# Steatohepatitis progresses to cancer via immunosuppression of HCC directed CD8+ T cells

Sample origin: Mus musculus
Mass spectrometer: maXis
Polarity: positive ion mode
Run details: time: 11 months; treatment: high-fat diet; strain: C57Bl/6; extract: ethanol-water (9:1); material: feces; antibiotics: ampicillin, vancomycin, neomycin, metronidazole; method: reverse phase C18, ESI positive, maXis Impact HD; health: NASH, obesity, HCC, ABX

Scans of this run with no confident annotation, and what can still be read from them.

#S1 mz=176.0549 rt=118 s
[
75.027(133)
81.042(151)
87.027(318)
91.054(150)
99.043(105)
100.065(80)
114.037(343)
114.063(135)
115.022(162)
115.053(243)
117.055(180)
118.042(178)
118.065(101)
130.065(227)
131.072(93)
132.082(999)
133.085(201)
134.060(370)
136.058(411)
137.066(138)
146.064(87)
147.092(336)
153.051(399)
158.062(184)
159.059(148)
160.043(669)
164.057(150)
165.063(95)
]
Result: Fragments with one fitting formula: 117.055 C5H9O3+.

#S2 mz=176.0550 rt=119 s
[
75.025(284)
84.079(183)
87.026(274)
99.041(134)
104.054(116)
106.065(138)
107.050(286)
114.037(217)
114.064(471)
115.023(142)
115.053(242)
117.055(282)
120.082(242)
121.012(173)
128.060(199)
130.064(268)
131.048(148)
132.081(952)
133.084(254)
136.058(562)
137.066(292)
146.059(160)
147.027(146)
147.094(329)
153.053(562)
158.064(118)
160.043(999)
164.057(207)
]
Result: Fragments with one fitting formula: 84.079 C5H10N+. Possible markers: 84.079 (lysine or pipecolate immonium).

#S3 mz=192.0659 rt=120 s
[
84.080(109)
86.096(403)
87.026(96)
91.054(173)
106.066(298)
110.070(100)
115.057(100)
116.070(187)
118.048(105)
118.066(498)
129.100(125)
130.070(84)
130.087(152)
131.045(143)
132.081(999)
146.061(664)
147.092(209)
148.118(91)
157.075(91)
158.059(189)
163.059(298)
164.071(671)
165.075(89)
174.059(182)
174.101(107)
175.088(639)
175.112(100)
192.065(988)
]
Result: Best ion formula, uncertain: C10H10NO3+.
Fragment ions: 192.065: C10H10NO3+ (precursor); 164.071: C9H10NO2+ (CO lost); 146.061: C9H8NO+ (CH2O2 lost); 118.066: C8H8N+ (C2H2O3 lost); 106.066: C7H8N+ (C3H2O3 lost); 91.054: C7H7+

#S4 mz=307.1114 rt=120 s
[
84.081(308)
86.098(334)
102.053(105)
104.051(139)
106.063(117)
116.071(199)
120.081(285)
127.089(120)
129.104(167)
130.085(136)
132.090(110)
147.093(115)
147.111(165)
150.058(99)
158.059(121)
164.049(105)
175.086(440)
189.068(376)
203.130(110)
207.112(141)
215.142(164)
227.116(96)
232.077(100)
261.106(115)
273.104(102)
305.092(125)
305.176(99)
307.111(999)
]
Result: Neutral losses: CH2O2 to 261.106. Candidate ion formulas, none certain: C15H19N2O3S+ 0.86. The first would be C15H18N2O3S as [M+H]+. If C15H19N2O3S+: main product ions: 261.106 C14H17N2OS+, 232.077 C13H14NOS+, 215.142 C15H19O+, 207.112 C11H15N2O2+, 175.086 C10H11N2O+, 158.059 C10H8NO+, 150.058 C5H12NO2S+, 147.093 C9H11N2+, 130.085 C6H12NO2+, 129.104 C6H13N2O+, 120.081 C8H10N+, 116.071 C5H10NO2+, 86.098 C5H12N+, 84.081 C5H10N+.

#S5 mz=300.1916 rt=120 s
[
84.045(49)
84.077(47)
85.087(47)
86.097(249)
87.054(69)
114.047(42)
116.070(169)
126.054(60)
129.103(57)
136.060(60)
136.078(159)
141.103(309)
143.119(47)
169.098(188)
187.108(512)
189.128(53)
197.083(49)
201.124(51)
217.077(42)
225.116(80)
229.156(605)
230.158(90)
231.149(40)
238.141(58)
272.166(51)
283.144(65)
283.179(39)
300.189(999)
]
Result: Likely formula C14H25N3O4 ([M+H]+, ion C14H26N3O4+). This scan alone may not settle the call.
Candidates for C14H25N3O4 [M+H]+, with the chance of each: Leu-Ala-Pro, CC(C)CC(N)C(=O)NC(C)C(=O)N1CCCC1C(=O)O (0.14); Ala-Leu-Pro, CC(C)CC(NC(=O)C(C)N)C(=O)N1CCCC1C(=O)O (0.10); Ile-Ala-Pro, CCC(C)C(N)C(=O)NC(C)C(=O)N1CCCC1C(=O)O (0.09); Ala-Ile-Pro, CCC(C)C(NC(=O)C(C)N)C(=O)N1CCCC1C(=O)O (0.09); not listed (0.58)
Fragment ions: 300.189: C14H26N3O4+ (precursor); 229.156: C11H21N2O3+ (C3H5NO lost); 201.124: C9H17N2O3+ (C5H9NO lost); 197.083: C10H13O4+; 189.128: C13H17O+; 187.108: C8H15N2O3+; 169.098: C8H13N2O2+; 143.119: C7H15N2O+; 141.103: C7H13N2O+; 136.060: C4H10NO4+; 129.103: C6H13N2O+; 126.054: C6H8NO2+; 116.070: C5H10NO2+; 87.054: C3H7N2O+; 86.097: C5H12N+; 84.045: C4H6NO+

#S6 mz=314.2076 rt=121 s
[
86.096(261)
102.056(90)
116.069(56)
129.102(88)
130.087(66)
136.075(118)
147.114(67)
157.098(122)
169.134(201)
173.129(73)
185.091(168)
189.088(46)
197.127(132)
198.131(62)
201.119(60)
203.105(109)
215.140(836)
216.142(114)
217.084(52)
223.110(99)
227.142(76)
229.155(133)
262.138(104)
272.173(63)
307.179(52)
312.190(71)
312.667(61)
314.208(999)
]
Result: Likely formula C15H27N3O4 ([M+H]+, ion C15H28N3O4+).
Fragment ions: 314.208: C15H28N3O4+ (precursor); 229.155: C11H21N2O3+ (C4H7NO lost); 215.140: C10H19N2O3+ (C5H9NO lost); 203.105: C8H15N2O4+; 197.127: C10H17N2O2+; 189.088: C7H13N2O4+; 185.091: C8H13N2O3+; 173.129: C8H17N2O2+; 169.134: C9H17N2O+; 157.098: C7H13N2O2+; 147.114: C6H15N2O2+; 136.075: C8H10NO+; 130.087: C6H12NO2+; 129.102: C6H13N2O+; 116.069: C5H10NO2+; 102.056: C4H8NO2+; 86.096: C5H12N+

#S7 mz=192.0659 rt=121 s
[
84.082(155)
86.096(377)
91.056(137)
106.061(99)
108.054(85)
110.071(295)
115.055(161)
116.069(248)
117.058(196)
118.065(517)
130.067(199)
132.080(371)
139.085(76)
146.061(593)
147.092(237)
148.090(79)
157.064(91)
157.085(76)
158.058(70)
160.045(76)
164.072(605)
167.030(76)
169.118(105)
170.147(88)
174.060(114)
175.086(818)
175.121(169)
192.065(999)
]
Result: Best ion formula, uncertain: C10H10NO3+.

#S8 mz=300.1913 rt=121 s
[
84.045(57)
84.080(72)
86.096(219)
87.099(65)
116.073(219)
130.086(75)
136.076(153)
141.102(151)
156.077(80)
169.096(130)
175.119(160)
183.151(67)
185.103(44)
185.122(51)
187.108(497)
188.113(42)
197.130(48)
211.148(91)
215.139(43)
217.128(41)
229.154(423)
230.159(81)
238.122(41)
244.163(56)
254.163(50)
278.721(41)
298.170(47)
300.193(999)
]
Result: Likely formula C14H25N3O4 ([M+H]+, ion C14H26N3O4+).
Candidates for C14H25N3O4 [M+H]+, with the chance of each: Leu-Ala-Pro, CC(C)CC(N)C(=O)NC(C)C(=O)N1CCCC1C(=O)O (0.19); Ile-Ala-Pro, CCC(C)C(N)C(=O)NC(C)C(=O)N1CCCC1C(=O)O (0.13); Leu-Pro-Ala, CC(C)CC(N)C(=O)N1CCCC1C(=O)NC(C)C(=O)O (0.08); Ile-Pro-Ala, CCC(C)C(N)C(=O)N1CCCC1C(=O)NC(C)C(=O)O (0.05); not listed (0.55)
Fragment ions: 300.193: C14H26N3O4+ (precursor); 229.154: C11H21N2O3+ (C3H5NO lost); 215.139: C10H19N2O3+ (C4H7NO lost); 197.130: C10H17N2O2+; 187.108: C8H15N2O3+; 183.151: C10H19N2O+; 169.096: C8H13N2O2+; 156.077: C6H10N3O2+; 141.102: C7H13N2O+; 136.076: C8H10NO+; 130.086: C6H12NO2+; 86.096: C5H12N+; 84.080: C5H10N+; 84.045: C4H6NO+

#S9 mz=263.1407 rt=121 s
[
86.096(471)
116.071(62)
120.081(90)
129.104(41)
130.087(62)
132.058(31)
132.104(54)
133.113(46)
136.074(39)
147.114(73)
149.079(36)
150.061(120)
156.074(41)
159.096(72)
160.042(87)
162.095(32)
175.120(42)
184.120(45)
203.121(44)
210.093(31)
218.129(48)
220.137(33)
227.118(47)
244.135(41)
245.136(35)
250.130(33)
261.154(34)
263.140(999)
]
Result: Likely formula C11H22N2O3S ([M+H]+, ion C11H23N2O3S+). This scan alone may not settle the call.
Fragment ions: 263.140: C11H23N2O3S+ (precursor); 220.137: C10H22NO2S+ (HNCO lost); 203.121: C9H19N2OS+ (C2H4O2 lost); 162.095: C7H16NOS+; 160.042: C6H10NO2S+; 159.096: C7H15N2S+; 147.114: C6H15N2O2+; 136.074: C8H10NO+; 132.104: C6H14NO2+; 130.087: C6H12NO2+; 129.104: C6H13N2O+; 120.081: C8H10N+; 116.071: C5H10NO2+; 86.096: C5H12N+

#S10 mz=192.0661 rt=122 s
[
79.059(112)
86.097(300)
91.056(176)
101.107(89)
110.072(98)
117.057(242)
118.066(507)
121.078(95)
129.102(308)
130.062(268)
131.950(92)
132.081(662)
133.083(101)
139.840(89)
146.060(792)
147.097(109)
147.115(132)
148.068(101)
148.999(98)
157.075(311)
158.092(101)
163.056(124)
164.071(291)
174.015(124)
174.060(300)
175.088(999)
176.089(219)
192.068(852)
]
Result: Best ion formula, uncertain: C10H10NO3+.

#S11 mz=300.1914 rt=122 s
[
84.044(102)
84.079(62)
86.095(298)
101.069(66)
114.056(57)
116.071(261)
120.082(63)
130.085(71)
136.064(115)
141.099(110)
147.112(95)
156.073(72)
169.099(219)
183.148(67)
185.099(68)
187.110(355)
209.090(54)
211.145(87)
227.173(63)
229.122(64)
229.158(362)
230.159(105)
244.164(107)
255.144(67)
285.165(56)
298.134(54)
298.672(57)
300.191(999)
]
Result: Likely formula C14H25N3O4 ([M+H]+, ion C14H26N3O4+). This scan alone may not settle the call.
Candidates for C14H25N3O4 [M+H]+, with the chance of each: Leu-Ala-Pro, CC(C)CC(N)C(=O)NC(C)C(=O)N1CCCC1C(=O)O (0.15); Ala-Leu-Pro, CC(C)CC(NC(=O)C(C)N)C(=O)N1CCCC1C(=O)O (0.08); Ala-Ile-Pro, CCC(C)C(NC(=O)C(C)N)C(=O)N1CCCC1C(=O)O (0.07); Ile-Ala-Pro, CCC(C)C(N)C(=O)NC(C)C(=O)N1CCCC1C(=O)O (0.05); not listed (0.65)
Fragment ions: 300.191: C14H26N3O4+ (precursor); 244.164: C11H22N3O3+ (C3H4O lost); 211.145: C11H19N2O2+ (C3H7NO2 lost); 187.110: C8H15N2O3+; 183.148: C10H19N2O+; 169.099: C8H13N2O2+; 147.112: C6H15N2O2+; 130.085: C6H12NO2+; 120.082: C8H10N+; 116.071: C5H10NO2+; 114.056: C5H8NO2+; 101.069: C4H9N2O+; 84.079: C5H10N+; 84.044: C4H6NO+

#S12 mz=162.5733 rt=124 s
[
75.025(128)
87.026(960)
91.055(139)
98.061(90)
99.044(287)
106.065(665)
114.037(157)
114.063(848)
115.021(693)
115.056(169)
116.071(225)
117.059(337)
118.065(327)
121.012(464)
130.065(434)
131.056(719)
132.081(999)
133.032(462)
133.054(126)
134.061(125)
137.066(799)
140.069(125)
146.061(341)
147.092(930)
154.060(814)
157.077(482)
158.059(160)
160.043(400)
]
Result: Not annotated.

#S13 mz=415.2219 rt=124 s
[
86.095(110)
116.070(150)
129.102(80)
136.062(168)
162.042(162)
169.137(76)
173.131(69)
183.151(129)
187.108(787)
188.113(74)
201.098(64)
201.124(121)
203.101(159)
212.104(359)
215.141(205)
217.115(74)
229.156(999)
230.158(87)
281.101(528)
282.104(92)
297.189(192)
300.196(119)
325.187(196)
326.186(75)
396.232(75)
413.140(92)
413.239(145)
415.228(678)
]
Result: Fragments with one fitting formula: 116.070 C5H10NO2+, 86.095 C5H12N+.

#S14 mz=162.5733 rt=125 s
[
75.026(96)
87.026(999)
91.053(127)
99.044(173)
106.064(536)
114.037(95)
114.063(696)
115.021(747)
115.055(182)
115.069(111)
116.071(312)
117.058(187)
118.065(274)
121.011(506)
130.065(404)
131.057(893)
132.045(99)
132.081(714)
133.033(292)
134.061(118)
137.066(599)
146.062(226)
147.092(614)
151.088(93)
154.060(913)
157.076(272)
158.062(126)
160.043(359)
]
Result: No annotation.

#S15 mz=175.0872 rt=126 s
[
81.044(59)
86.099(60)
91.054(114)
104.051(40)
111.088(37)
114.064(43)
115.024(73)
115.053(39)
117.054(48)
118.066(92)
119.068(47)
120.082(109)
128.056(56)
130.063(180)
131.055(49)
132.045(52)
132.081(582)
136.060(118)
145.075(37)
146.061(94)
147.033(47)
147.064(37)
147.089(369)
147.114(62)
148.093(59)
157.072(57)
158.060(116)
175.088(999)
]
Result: Likely formula C10H10N2O ([M+H]+, ion C10H11N2O+). This scan alone may not settle the call.
Candidates for C10H10N2O [M+H]+, with the chance of each: edaravone, CC1=NN(c2ccccc2)C(=O)C1 (0.08); 5-benzylidenepyrazolidin-3-one, O=C1CC(=Cc2ccccc2)NN1 (0.05); 1,3-dihydro-5-methyl-2h-1,4-benzodiazepen-2-one, CC1=NCC(O)=Nc2ccccc21 (0.04); not listed (0.83)
Fragment ions: 175.088: C10H11N2O+ (precursor); 158.060: C10H8NO+ (NH3 lost); 146.061: C9H8NO+ (CH3N lost); 145.075: C9H9N2+ (CH2O lost); 132.081: C9H10N+ (HNCO lost); 132.045: C8H6NO+ (C2H5N lost); 120.082: C8H10N+ (C2HNO lost); 118.066: C8H8N+ (C2H3NO lost); 115.053: C9H7+ (CH4N2O lost); 104.051: C7H6N+ (C3H5NO lost); 91.054: C7H7+ (C3H4N2O lost); 81.044: C4H5N2+ (C6H6O lost)
